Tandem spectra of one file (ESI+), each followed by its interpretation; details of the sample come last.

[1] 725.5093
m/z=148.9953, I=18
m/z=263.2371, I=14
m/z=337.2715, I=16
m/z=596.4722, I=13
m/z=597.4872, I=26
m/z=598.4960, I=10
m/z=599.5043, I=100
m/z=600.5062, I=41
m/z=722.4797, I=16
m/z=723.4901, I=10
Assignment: Likely formula C41H73O8P ([M+H]+, ion C41H74O8P+). It comes off at 10.9 min.
Fragment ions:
  263.2371 C18H31O+
  337.2715 C21H37O3+
  599.5043 C39H67O4+
Chance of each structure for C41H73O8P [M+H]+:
  CCCCCC=CCC=CCCCCCCCC(=O)OCC(COP(=O)(O)OCC)OC(=O)CCCCCCCC=CCC=CCCCCC (0.30)
  CCC=CCC=CCC=CCCCCCCCCCC(=O)OC(COC(=O)CCCCCCCC=CCCCCCC)COP(=O)(O)OCC (0.07)
  CCCCC=CCC=CCCCCCCCC(=O)OCC(COP(=O)(O)OCC)OC(=O)CCCCCCCC=CCC=CCCCCCC (0.03)
  not listed (0.60)

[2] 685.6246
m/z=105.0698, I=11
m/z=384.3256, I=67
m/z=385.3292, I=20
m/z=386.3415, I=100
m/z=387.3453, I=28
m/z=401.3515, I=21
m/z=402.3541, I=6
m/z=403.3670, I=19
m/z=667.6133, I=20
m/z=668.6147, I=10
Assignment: Best ion formula, uncertain: C44H81N2O3+. It comes off at 11.1 min.
Fragment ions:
  105.0698 C8H9+
  384.3256 C26H42NO+
  386.3415 C26H44NO+
  401.3515 C26H45N2O+
  403.3670 C26H47N2O+
  667.6133 C44H79N2O2+ (loss of H2O)
Chance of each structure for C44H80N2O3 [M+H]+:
  CCCCCCCCCCCCCCCCCC(=O)NCc1cccc(CNC(=O)CCCCCCCCCCC(O)CCCCCC)c1 (0.26)
  not listed (0.74)

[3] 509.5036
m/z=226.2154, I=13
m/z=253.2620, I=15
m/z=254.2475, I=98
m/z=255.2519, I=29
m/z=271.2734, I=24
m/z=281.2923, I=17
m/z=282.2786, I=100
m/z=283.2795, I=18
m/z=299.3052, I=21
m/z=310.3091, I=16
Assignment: Tentatively N-[2-(tetradecanoylamino)ethyl]hexadecanamide, CCCCCCCCCCCCCCCC(=O)NCCNC(=O)CCCCCCCCCCCCC or a related isomer (C32H64N2O2, [M+H]+). Class: Fatty Acyls. It comes off at 11.2 min.
Fragment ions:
  226.2154 C14H28NO+
  253.2620 C16H33N2+
  254.2475 C16H32NO+
  271.2734 C16H35N2O+
  281.2923 C18H37N2+
  282.2786 C18H36NO+
  299.3052 C18H39N2O+
  310.3091 C20H40NO+
Chance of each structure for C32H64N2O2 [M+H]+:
  N-[2-(tetradecanoylamino)ethyl]hexadecanamide, CCCCCCCCCCCCCCCC(=O)NCCNC(=O)CCCCCCCCCCCCC (0.50)
  not listed (0.50)

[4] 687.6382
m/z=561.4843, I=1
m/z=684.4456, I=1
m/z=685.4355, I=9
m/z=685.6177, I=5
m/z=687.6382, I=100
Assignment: Ion formula C42H84N2NaO3+; adduct and structure open. This ion alone may not settle the call. It comes off at 11.3 min.

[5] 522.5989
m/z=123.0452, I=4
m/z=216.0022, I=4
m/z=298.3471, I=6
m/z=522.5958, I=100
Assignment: Best ion formula, uncertain: C36H76N+. It comes off at 11.7 min.

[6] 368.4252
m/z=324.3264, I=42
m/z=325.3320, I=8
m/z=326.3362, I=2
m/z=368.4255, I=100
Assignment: Best ion formula, uncertain: C25H54N+. It comes off at 11.7 min.

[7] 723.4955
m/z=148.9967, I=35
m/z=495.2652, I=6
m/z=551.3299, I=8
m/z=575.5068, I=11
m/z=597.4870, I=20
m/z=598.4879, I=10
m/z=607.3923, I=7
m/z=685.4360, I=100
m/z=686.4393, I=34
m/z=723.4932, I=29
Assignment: Best ion formula, uncertain: C39H73NaO8P+. Much of the strong signal is not assigned to this ion. It comes off at 11.8 min.

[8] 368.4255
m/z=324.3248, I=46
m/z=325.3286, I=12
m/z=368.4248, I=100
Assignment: Best ion formula, uncertain: C25H54N+. This scan alone may not settle the call. It comes off at 11.8 min.

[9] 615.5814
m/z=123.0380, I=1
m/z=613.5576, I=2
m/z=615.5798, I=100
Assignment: Ion formula C38H76N2NaO2+; adduct and structure open. This ion alone may not settle the call. It comes off at 11.9 min.

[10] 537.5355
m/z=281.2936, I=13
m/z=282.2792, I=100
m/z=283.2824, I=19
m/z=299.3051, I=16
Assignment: Tentatively N-[2-(hexadecanoylamino)ethyl]hexadecanamide, CCCCCCCCCCCCCCCC(=O)NCCNC(=O)CCCCCCCCCCCCCCC or a related isomer (C34H68N2O2, [M+H]+). Class: Fatty Acyls. It comes off at 12.0 min.
Fragment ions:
  281.2936 C18H37N2+
  282.2792 C18H36NO+
  299.3051 C18H39N2O+
Chance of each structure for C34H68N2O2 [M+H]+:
  N-[2-(hexadecanoylamino)ethyl]hexadecanamide, CCCCCCCCCCCCCCCC(=O)NCCNC(=O)CCCCCCCCCCCCCCC (0.68)
  not listed (0.32)

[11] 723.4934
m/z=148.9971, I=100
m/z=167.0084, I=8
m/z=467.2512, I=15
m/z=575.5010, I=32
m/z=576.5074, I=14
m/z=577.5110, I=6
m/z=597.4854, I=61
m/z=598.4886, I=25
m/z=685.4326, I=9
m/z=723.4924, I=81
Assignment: Tentatively CCCCCC=CCC=CCCCCCCCC(=O)OCC(COP(=O)(O)OCC)OC(=O)CCCCCCCCCCCCCCC or a related isomer (C39H73O8P, [M+Na]+). Class: Glycerophospholipids. It comes off at 12.3 min.
Fragment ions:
  148.9971 C2H7NaO4P+
  167.0084 C2H9NaO5P+
  467.2512 C23H41NaO6P+
  723.4924 C39H73NaO8P+ precursor
Chance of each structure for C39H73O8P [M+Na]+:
  1-palmitoyl-2-linoleoyl-glycero-3-phosphoethanol, CCCCCC=CCC=CCCCCCCCC(=O)OC(COC(=O)CCCCCCCCCCCCCCC)COP(=O)(O)OCC (0.30)
  CCCCCC=CCC=CCCCCCCCC(=O)OCC(COP(=O)(O)OCC)OC(=O)CCCCCCCCCCCCCCC (0.20)
  CCCCCC=CCC=CCCCCCCCC(=O)OC(COC(=O)C(C)CCCCCCCCCCCCC)COP(=O)(O)OCC (0.04)
  not listed (0.46)

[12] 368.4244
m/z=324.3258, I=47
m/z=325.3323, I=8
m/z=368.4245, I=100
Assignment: Best ion formula, uncertain: C25H54N+. It comes off at 12.3 min.

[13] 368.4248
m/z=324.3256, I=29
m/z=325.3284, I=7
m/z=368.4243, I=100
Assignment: Best ion formula, uncertain: C25H54N+. It comes off at 13.0 min.

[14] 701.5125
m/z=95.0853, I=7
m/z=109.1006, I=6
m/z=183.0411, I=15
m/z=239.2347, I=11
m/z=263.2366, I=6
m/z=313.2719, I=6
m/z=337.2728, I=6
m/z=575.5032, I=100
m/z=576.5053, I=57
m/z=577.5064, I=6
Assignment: Tentatively 1-palmitoyl-2-linoleoyl-glycero-3-phosphoethanol, CCCCCC=CCC=CCCCCCCCC(=O)OC(COC(=O)CCCCCCCCCCCCCCC)COP(=O)(O)OCC or a related isomer (C39H73O8P, [M+H]+). Class: Glycerophospholipids. It comes off at 13.1 min.
Fragment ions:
  95.0853 C7H11+
  109.1006 C8H13+
  183.0411 C5H12O5P+
  239.2347 C16H31O+
  263.2366 C18H31O+
  313.2719 C19H37O3+
  337.2728 C21H37O3+
  575.5032 C37H67O4+
Chance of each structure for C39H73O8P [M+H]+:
  1-palmitoyl-2-linoleoyl-glycero-3-phosphoethanol, CCCCCC=CCC=CCCCCCCCC(=O)OC(COC(=O)CCCCCCCCCCCCCCC)COP(=O)(O)OCC (0.55)
  CCCCCC=CCC=CCCCCCCCC(=O)OCC(COP(=O)(O)OCC)OC(=O)CCCCCCCCCCCCCCC (0.13)
  CCCCCC=CCC=CCCCCCCCC(=O)OC(COC(=O)C(C)CCCCCCCCCCCCC)COP(=O)(O)OCC (0.03)
  not listed (0.29)

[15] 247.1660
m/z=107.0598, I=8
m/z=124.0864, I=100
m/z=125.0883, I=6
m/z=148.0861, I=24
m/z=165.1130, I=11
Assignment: Best ion formula, uncertain: C12H19N6+. It comes off at 13.2 min.
Fragment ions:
  107.0598 C6H7N2+
  124.0864 C6H10N3+
  148.0861 C8H10N3+ (loss of C4H9N3)
  165.1130 C8H13N4+ (loss of C4H6N2)

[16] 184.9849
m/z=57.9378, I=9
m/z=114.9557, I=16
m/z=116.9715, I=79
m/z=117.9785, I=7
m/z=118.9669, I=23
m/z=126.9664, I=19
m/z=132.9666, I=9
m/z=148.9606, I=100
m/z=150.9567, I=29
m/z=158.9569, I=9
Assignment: Likely inorganic or metal-containing ion. It comes off at 13.2 min.

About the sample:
Source given for the study: food metagenome
Mass spectrometer: maXis
Preparation in this study: Standard ethanol extraction of food; C18 reversed-phase UHPLC, Bruker maXis Impact QTOF, positive polarity LC-MS/MS.
Method: C18 UHPLC, positive mode, maXis Impact
Material: Tomatoes_raw
Extract: ethanol
Data set: GFOP - Food - plate26 fruit/veg mixed
